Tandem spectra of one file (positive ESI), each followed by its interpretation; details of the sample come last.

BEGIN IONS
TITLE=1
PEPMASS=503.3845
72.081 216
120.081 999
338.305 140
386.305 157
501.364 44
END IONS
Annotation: Peaks explained: 386.305 C25H40NO2+, 120.081 C8H10N+, 72.081 C4H10N+. C30H51N2O4+; most likely C30H50N2O4 as [M+H]+. No structure assigned. Likely class: Carboxylic acids and derivatives. Eluted at 16.9 min.
Structure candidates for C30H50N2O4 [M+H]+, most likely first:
CCCCCCCCCCCCCCCC(=O)NC(Cc1ccccc1)C(=O)NC(C(=O)O)C(C)C (in silico) (0.09)
CCCCCCCCCCCCCCCCC(CC(=O)O)C(=O)NC(Cc1ccccc1)C(=O)NC (0.08)
CC(C)CCCCCCCCCCCCC(=O)NC(Cc1ccccc1)C(=O)NC(C(=O)O)C(C)C (in silico) (0.04)
CCCCCCCCCCCCCCCC(=O)NC(C(=O)NC(Cc1ccccc1)C(=O)O)C(C)C (in silico) (0.03)
none of these (0.76)

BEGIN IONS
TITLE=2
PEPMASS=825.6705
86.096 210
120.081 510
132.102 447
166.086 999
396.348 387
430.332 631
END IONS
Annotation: Small ions: 120.081 C8H10N+, 86.096 C5H12N+. Eluted at 17.0 min.

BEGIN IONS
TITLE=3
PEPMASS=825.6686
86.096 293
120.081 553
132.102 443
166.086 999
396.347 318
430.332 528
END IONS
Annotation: Small ions: 120.081 C8H10N+, 86.096 C5H12N+. Eluted at 17.0 min.

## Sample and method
Sample origin: Pseudoalteromonas
Mass spectrometer: impact II
Run details: medium: agar; extract: Lyophilized; strain: Cnat-2-18
Study: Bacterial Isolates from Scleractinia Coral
